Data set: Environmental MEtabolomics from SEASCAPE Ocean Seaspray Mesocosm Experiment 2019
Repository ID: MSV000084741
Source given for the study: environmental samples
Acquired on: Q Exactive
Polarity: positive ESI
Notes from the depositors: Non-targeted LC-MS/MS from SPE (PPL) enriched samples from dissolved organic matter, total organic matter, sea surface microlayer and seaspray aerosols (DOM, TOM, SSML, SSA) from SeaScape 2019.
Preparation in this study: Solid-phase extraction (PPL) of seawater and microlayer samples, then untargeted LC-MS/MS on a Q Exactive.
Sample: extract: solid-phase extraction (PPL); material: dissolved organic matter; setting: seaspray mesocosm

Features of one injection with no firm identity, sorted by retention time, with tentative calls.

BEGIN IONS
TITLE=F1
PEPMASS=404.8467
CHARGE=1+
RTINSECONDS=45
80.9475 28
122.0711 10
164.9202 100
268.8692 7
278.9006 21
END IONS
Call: Reads as inorganic or metal-containing ion.

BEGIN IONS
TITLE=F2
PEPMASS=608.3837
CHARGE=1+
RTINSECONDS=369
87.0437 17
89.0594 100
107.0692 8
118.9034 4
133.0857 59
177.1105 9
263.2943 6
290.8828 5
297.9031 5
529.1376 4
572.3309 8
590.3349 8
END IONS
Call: Likely HO-PEG13-OH, OCCOCCOCCOCCOCCOCCOCCOCCOCCOCCOCCOCCOCCO (C26H54O14, [M+NH4]+). This scan alone may not settle the call.
Assigned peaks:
87.0437 C4H7O2+
89.0594 C4H9O2+ (piece *CCOCCO)
107.0692 C4H11O3+ (piece *OCCOCCO)
133.0857 C6H13O3+ (piece *CCOCCOCCO)
Possible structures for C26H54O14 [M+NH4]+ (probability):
0.83 HO-PEG13-OH, OCCOCCOCCOCCOCCOCCOCCOCCOCCOCCOCCOCCOCCO
0.17 none of these

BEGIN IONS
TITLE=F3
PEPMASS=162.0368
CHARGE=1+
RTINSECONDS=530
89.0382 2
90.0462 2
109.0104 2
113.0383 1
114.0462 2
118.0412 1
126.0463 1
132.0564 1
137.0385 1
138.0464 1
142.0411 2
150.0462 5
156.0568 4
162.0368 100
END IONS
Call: Ion formula C9H8NS+; adduct and structure open. Possibly formed in the source.

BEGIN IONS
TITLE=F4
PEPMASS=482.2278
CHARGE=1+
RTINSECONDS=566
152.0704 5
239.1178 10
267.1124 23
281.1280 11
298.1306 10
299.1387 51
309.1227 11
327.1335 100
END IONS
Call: Best ion formula, uncertain: C26H32N3O6+.
Assigned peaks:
152.0704 C8H10NO2+
239.1178 C15H15N2O+
267.1124 C16H15N2O2+
281.1280 C17H17N2O2+
299.1387 C17H19N2O3+ (loss of C9H13NO3)
309.1227 C18H17N2O3+ (loss of C8H15NO3)
327.1335 C18H19N2O4+ (loss of C8H13NO2)

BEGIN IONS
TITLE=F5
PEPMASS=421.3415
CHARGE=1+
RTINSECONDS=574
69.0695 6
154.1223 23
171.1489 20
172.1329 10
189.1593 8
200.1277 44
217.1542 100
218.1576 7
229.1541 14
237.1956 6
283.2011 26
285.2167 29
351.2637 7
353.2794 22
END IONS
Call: Best ion formula, uncertain: C25H45N2O3+.
Assigned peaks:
69.0695 C5H9+
154.1223 C9H16NO+
171.1489 C9H19N2O+
172.1329 C9H18NO2+
189.1593 C9H21N2O2+
200.1277 C10H18NO3+
217.1542 C10H21N2O3+
229.1541 C11H21N2O3+ (loss of C14H24)
237.1956 C14H25N2O+ (loss of C11H20O2)
283.2011 C15H27N2O3+ (loss of C10H18)
285.2167 C15H29N2O3+ (loss of C10H16)
351.2637 C20H35N2O3+ (loss of C5H10)
353.2794 C20H37N2O3+ (loss of C5H8)

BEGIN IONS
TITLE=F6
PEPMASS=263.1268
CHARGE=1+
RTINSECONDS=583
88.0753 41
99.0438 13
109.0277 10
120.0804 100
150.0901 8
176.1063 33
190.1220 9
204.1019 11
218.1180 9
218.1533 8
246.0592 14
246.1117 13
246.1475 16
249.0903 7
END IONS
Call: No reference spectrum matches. No confident formula. By mass alone: 120.0804 C8H10N+, 109.0277 C6H5O2+, 99.0438 C5H7O2+, 88.0753 C4H10NO+. Commonly read as 120.0804 (phenylalanine immonium), though other structures fit.

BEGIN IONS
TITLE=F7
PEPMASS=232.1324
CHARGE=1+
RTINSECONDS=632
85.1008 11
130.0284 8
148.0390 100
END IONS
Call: Ion C14H18NO2+, likely [M+H]+ of C14H17NO2; structure open.
Assigned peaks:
85.1008 C6H13+ (loss of C8H5NO2)
148.0390 C8H6NO2+ (loss of C6H12)

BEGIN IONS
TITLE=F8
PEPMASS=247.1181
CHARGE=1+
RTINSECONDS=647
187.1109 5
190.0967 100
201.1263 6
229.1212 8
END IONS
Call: Ion C12H15N4O2+, likely [M+H]+ of C12H14N4O2; structure open.
Assigned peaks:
190.0967 C10H12N3O+ (loss of C2H3NO)

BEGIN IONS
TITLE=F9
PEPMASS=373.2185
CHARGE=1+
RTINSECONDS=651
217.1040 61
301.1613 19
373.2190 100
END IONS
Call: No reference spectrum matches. No confident formula.

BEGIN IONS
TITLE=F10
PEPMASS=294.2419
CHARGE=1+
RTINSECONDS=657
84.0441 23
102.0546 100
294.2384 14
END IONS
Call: Ion C18H32NO2+, likely [M+H]+ of C18H31NO2; structure open.
Assigned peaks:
84.0441 C4H6NO+
102.0546 C4H8NO2+ (loss of C14H24)
Possible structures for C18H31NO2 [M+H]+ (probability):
0.20 CC(C)=CCCC(C)=CCCC(C)=CCNCCC(=O)O (in silico)
0.04 COC(=O)CNCC=C(C)CCC=C(C)CCC=C(C)C
0.76 none of these

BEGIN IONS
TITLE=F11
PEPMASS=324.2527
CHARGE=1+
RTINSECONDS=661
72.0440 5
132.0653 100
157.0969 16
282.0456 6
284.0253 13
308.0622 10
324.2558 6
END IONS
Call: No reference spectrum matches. Tentative formulas, best first: C19H34NO3+ (score 0.62, explains 38%). If right, neutral C19H33NO3, [M+H]+. Assuming C19H34NO3+: main product ions: 132.0653 C5H10NO3+, 72.0440 C3H6NO+.

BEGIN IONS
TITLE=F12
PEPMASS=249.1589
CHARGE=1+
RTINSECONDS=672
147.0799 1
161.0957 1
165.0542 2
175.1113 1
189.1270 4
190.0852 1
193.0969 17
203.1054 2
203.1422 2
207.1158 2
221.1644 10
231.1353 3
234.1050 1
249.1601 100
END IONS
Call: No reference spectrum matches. Tentative formulas, best first: C14H21N2O2+ (score 0.13, explains 62%). Mass differences fit CO to 221.1644, C4H8 to 193.0969.

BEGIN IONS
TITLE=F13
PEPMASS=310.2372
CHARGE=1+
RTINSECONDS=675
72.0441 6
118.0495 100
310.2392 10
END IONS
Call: Ion C18H32NO3+, likely [M+H]+ of C18H31NO3; structure open.
Assigned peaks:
72.0441 C3H6NO+
118.0495 C4H8NO3+ (loss of C14H24)
310.2392 precursor
Possible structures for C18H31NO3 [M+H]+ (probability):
0.17 CC(C)=CCCC(C)=CCCC(C)=CCNC(CO)C(=O)O (in silico)
0.83 none of these

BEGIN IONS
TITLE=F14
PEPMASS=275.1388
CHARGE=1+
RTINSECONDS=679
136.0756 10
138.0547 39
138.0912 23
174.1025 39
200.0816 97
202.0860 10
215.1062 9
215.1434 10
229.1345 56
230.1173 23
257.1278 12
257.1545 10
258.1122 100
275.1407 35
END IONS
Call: Ion formula C15H19N2O3+; adduct and structure open.

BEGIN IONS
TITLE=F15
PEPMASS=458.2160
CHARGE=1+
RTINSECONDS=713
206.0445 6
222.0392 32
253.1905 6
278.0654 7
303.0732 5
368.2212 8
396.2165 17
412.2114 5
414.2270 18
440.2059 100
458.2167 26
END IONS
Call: Ion C25H32NO7+, likely [M+H]+ of C25H31NO7; structure open.
Assigned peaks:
206.0445 C10H8NO4+
222.0392 C10H8NO5+
278.0654 C13H12NO6+ (loss of C12H20O)
368.2212 C23H30NO3+ (loss of C2H2O4)
396.2165 C24H30NO4+ (loss of CH2O3)
412.2114 C24H30NO5+ (loss of CH2O2)
414.2270 C24H32NO5+ (loss of CO2)
440.2059 C25H30NO6+ (loss of H2O)
458.2167 precursor
Possible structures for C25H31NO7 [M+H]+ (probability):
0.34 Thallusin, CC1(C)CCCC2(C)C1CCC1(C)OC(C(=O)O)=C(c3ccc(C(=O)O)nc3C(=O)O)CC12
0.66 none of these

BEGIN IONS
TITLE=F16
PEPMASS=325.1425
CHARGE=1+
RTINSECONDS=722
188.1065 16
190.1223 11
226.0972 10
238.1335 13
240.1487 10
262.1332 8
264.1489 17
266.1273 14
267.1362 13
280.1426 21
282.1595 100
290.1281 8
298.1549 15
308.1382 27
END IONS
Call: Ion formula C20H21O4+; adduct and structure open. This scan alone may not settle the call. Some main peaks are unassigned, so the spectrum may be mixed.

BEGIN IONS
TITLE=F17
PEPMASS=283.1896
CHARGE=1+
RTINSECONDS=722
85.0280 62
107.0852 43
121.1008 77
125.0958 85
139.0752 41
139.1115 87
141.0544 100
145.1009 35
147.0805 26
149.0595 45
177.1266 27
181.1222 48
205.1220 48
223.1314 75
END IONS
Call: Best ion formula, uncertain: C16H27O4+.
Assigned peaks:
85.0280 C4H5O2+ (loss of C12H22O2)
107.0852 C8H11+ (loss of C8H16O4)
121.1008 C9H13+ (loss of C7H14O4)
125.0958 C8H13O+ (loss of C8H14O3)
139.0752 C8H11O2+ (loss of C8H16O2)
139.1115 C9H15O+ (loss of C7H12O3)
141.0544 C7H9O3+ (loss of C9H18O)
145.1009 C11H13+ (loss of C5H14O4)
147.0805 C10H11O+ (loss of C6H16O3)
149.0595 C9H9O2+ (loss of C7H18O2)
177.1266 C12H17O+ (loss of C4H10O3)
181.1222 C11H17O2+ (loss of C5H10O2)
205.1220 C13H17O2+ (loss of C3H10O2)
223.1314 C13H19O3+ (loss of C3H8O)
Possible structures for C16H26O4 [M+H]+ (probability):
0.06 propyl 2-(2-butyl-3-oxocyclopentyl)-3-oxobutanoate, CCCCC1C(=O)CCC1C(C(C)=O)C(=O)OCCC
0.05 12-trans-Hydroxy juvenile hormone III, COC(=O)C=C(C)CCC=C(C)CCC1OC1(C)CO
0.89 none of these

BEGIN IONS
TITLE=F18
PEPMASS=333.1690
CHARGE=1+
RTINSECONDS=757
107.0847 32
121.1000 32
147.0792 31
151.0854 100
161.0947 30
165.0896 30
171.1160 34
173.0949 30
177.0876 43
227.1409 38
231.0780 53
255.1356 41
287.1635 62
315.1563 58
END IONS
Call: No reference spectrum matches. No confident formula. Mass differences fit CH2O2 to 287.1635, C6H10O5 to 171.1160. By mass alone: 171.1160 C13H15+.

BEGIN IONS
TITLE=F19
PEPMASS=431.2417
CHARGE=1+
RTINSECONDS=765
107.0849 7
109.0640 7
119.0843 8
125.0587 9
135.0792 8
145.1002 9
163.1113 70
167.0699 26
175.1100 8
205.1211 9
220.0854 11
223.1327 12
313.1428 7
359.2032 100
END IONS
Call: Best ion formula, uncertain: C25H35O6+.

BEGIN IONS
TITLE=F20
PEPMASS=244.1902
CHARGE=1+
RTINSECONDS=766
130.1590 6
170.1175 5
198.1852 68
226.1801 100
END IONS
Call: Tentatively 5-(dibutylamino)-5-oxopentanoic acid, CCCCN(CCCC)C(=O)CCCC(=O)O (C13H25NO3, [M+H]+). Class: Fatty Acyls.
Assigned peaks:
130.1590 C8H20N+ (loss of C5H6O3)
170.1175 C9H16NO2+ (loss of C4H10O)
198.1852 C12H24NO+ (loss of CH2O2)
226.1801 C13H24NO2+ (loss of H2O)
Possible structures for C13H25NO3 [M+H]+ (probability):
0.52 5-(dibutylamino)-5-oxopentanoic acid, CCCCN(CCCC)C(=O)CCCC(=O)O
0.05 5-[bis(2-methylpropyl)amino]-5-oxopentanoic acid, CC(C)CN(CC(C)C)C(=O)CCCC(=O)O
0.43 none of these

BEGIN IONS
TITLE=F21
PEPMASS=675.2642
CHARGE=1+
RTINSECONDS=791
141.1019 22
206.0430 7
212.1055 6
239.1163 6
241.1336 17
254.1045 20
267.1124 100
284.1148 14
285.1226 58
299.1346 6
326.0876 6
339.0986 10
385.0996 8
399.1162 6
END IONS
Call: Ion C35H39N4O10+, likely [M+H]+ of C35H38N4O10; structure open. Class: Tetrapyrroles and derivatives.
Assigned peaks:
141.1019 C7H13N2O+
241.1336 C15H17N2O+
254.1045 C15H14N2O2+•
267.1124 C16H15N2O2+
284.1148 C16H16N2O3+•
285.1226 C16H17N2O3+
299.1346 C12H19N4O5+
339.0986 C21H13N3O2+•

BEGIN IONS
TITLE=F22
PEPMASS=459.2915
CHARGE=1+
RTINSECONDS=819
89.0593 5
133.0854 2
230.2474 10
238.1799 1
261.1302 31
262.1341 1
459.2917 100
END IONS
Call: Ion C22H44NaO8+, likely [M+Na]+ of C22H44O8; structure open.
Assigned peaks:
89.0593 C4H9O2+
133.0854 C6H13O3+
261.1302 C10H22NaO6+ (loss of C12H22O2)
459.2917 precursor

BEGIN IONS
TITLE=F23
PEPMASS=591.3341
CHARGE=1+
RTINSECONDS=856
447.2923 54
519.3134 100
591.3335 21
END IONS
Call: Best ion formula, uncertain: C27H52NaO12+.
Assigned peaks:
447.2923 C21H44NaO8+ (loss of C6H8O4)
519.3134 C24H48NaO10+ (loss of C3H4O2)
591.3335 precursor

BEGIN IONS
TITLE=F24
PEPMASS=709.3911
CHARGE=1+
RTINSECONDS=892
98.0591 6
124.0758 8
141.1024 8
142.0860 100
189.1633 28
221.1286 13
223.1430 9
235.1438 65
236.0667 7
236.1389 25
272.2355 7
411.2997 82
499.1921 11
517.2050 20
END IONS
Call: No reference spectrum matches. No confident formula. By mass alone: 142.0860 C7H12NO2+, 124.0758 C7H10NO+.

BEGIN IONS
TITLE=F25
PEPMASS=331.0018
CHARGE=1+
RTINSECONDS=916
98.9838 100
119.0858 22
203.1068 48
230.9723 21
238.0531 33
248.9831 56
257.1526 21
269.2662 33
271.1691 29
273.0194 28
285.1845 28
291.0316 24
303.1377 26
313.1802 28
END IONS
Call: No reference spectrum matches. No confident formula.

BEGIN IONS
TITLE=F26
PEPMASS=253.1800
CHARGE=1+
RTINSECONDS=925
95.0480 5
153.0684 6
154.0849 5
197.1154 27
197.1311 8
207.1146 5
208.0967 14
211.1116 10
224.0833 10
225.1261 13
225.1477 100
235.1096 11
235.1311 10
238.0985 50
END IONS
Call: Best ion formula, uncertain: C15H25O3+.

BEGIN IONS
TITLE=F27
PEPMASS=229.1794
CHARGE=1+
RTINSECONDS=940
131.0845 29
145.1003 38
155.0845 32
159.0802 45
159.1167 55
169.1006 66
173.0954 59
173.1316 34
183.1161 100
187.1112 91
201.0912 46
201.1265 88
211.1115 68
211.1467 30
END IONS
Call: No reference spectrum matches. No confident formula.

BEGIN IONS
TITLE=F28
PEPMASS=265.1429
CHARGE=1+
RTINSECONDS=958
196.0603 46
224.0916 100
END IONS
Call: Ion formula C15H21O4+; adduct and structure open. This scan alone may not settle the call. Some main peaks are unassigned, so the spectrum may be mixed.

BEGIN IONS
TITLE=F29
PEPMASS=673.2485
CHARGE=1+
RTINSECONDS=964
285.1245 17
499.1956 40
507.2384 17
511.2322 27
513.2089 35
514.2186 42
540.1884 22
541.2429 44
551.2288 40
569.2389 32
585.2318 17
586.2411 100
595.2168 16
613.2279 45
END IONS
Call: Ion C35H37N4O10+, likely [M+H]+ of C35H36N4O10; structure open.
Assigned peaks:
285.1245 C19H15N3+•
507.2384 C31H31N4O3+ (loss of C4H6O7)
513.2089 C26H31N3O8+•
540.1884 C31H28N2O7+•
569.2389 C32H33N4O6+ (loss of C3H4O4)
585.2318 C32H33N4O7+ (loss of C3H4O3)
586.2411 C34H36NO8+ (loss of CHN3O2)
595.2168 C33H31N4O7+ (loss of C2H6O3)
613.2279 C33H33N4O8+ (loss of C2H4O2)
